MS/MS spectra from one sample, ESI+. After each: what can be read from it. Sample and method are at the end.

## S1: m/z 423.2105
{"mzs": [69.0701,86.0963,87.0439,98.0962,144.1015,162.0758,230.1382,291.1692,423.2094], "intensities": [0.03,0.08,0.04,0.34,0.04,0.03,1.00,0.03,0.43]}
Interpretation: By mass alone: 98.0962 C6H12N+, 86.0963 C5H12N+. Formula candidates: C21H31N2O7+ (100% of fragment height). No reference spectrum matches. Retention 4.1 min.

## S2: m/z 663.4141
{"mzs": [59.0495,87.0440,89.0596,131.0698,133.0856,147.1014,175.0964,177.1118,283.1744,663.4150], "intensities": [0.09,0.20,1.00,0.06,0.56,0.03,0.03,0.16,0.04,0.10], "label": ["C3H7O+","C4H7O2+","C4H9O2+","C6H11O3+","","","","","","C30H63O15+ (precursor)"]}
Interpretation: Best ion formula, uncertain: C30H63O15+. Likely class: Organooxygen compounds. Retention 4.2 min.

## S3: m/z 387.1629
{"mzs": [57.0339,57.0703,67.0544,71.0492,81.0699,83.0855,85.0647,88.0392,93.0698,95.0853,97.0646,107.0853,109.1008,111.0802,119.0849,121.1011,133.1008,135.1167,144.1018,149.1321,163.1478,173.1321,191.1428,209.1297,209.1531,219.1368,243.1362,255.1319,255.1577,261.1471,279.1580,297.1679,341.1582,359.1684,369.1522,387.1623], "intensities": [0.13,0.05,0.06,0.04,0.11,0.04,0.08,0.04,0.05,0.13,0.03,0.05,0.06,0.05,0.04,0.04,0.06,0.04,0.07,0.06,0.09,0.06,0.04,0.06,0.09,0.03,0.03,0.10,0.14,0.07,0.15,0.05,0.09,0.07,0.13,1.00], "label": ["C3H5O+","C4H9+","C5H7+","C4H7O+","C6H9+","C6H11+","C5H9O+","","C7H9+","C7H11+","C6H9O+","C8H11+","C8H13+","C7H11O+","C9H11+","C9H13+","","C10H15+","","C11H17+","C12H19+","C13H17+","C13H19O+","","C13H21O2+","C14H19O2+","","","C14H23O4+","C16H21O3+","C16H23O4+","","C17H25O7+ loss of CH2O2","C17H27O8+ loss of CO","","C18H27O9+ (precursor)"]}
Interpretation: Best ion formula, uncertain: C18H27O9+. Retention 4.2 min.

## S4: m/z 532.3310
{"mzs": [59.0495,73.0285,87.0440,89.0596,103.0751,117.0544,133.0856,147.1010,177.1117,205.1064,515.3030,532.3302], "intensities": [0.07,1.00,0.15,0.32,0.03,0.04,0.17,0.03,0.03,0.05,0.08,0.29], "label": ["C3H7O+","C3H5O2+","C4H7O2+","C4H9O2+","","","","","","C9H17O5+","","C23H50NO12+ (precursor)"]}
Interpretation: Best ion formula, uncertain: C23H50NO12+. Retention 4.2 min.
Possible structures for C23H46O12 [M+NH4]+ (probability): CCOC(=O)CCOCCOCCOCCOCCOCCOCCOCCOCCOCCO 18%; OCCOCCOCCOCCOCCOCCOCCOCCOCCOCCOCC1CO1 17%; O=CCCOCCOCCOCCOCCOCCOCCOCCOCCOCCOCCO (in silico) 4%; something else 61%

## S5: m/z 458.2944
{"mzs": [59.0495,73.0285,87.0439,89.0595,103.0749,117.0543,133.0856,147.1014,175.0960,205.1067,219.1221,413.2719,441.2677,458.2956], "intensities": [0.09,1.00,0.21,0.16,0.04,0.03,0.09,0.04,0.04,0.03,0.03,0.03,0.24,0.30], "label": ["C3H7O+","C3H5O2+","C4H7O2+","C4H9O2+","","","","","C8H15O4+","","","","C20H41O10+ loss of NH3","C20H44NO10+ (precursor)"]}
Interpretation: Best ion formula, uncertain: C20H44NO10+. The call may need more than this one scan. Retention 4.3 min.

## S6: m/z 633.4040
{"mzs": [59.0495,73.0285,87.0439,89.0595,101.0596,103.0750,129.0905,131.0699,133.0855,147.1011,175.0959,177.1117,191.1271,221.1384,235.1540,283.1744,327.1991,341.2172,633.4050], "intensities": [0.10,0.02,0.17,1.00,0.04,0.06,0.02,0.04,0.56,0.06,0.03,0.16,0.03,0.03,0.02,0.03,0.03,0.03,0.10], "label": ["C3H7O+","","C4H7O2+","C4H9O2+","C5H9O2+","C5H11O2+","","C6H11O3+","","C7H15O3+","","","","","","","","","C29H61O14+ (precursor)"]}
Interpretation: Best ion formula, uncertain: C29H61O14+. Likely class: Organooxygen compounds. Retention 4.4 min.

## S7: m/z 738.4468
{"mzs": [59.0494,87.0439,89.0596,103.0387,103.0750,117.0909,131.0701,133.0856,147.0649,163.0962,177.1119,738.4479], "intensities": [0.09,0.26,0.65,1.00,0.02,0.02,0.06,0.37,0.08,0.02,0.07,0.10], "label": ["C3H7O+","C4H7O2+","C4H9O2+","C4H7O3+","","","C6H11O3+","","C6H11O4+","","","C32H68NO17+ (precursor)"]}
Interpretation: C32H68NO17+; most likely C32H64O17 as [M+NH4]+. No structure assigned. Retention 4.4 min.
Possible structures for C32H64O17 [M+NH4]+ (probability): CC(C)(C)OC(=O)COCCOCCOCCOCCOCCOCCOCCOCCOCCOCCOCCOCCOCCOO (in silico) 7%; CC(=O)OCCOCCOCCOCCOCCOCCOCCOCCOCCOCCOCCOCCOCCOCCOCCO 4%; something else 89%

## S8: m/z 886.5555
{"mzs": [59.0497,73.0289,73.0652,87.0440,89.0596,131.0699,133.0856,175.0970,177.1117], "intensities": [0.03,0.03,0.03,0.26,1.00,0.05,0.50,0.03,0.09], "label": ["","","","C4H7O2+","C4H9O2+","C6H11O3+","","",""]}
Interpretation: Best ion formula, uncertain: C39H84NO20+. Retention 4.4 min.
Possible structures for C39H80O20 [M+NH4]+ (probability): COCCOCCOCCOCCOCCOCCOCCOCCOCCOCCOCCOCCOCCOCCOCCOCCOCCOCCOCCO 46%; something else 54%

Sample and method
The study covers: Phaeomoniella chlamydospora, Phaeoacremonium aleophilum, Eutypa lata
Mass spectrometer: Q Exactive
Sample metadata: material: fungal culture extract
Title: Fungal Siderophores
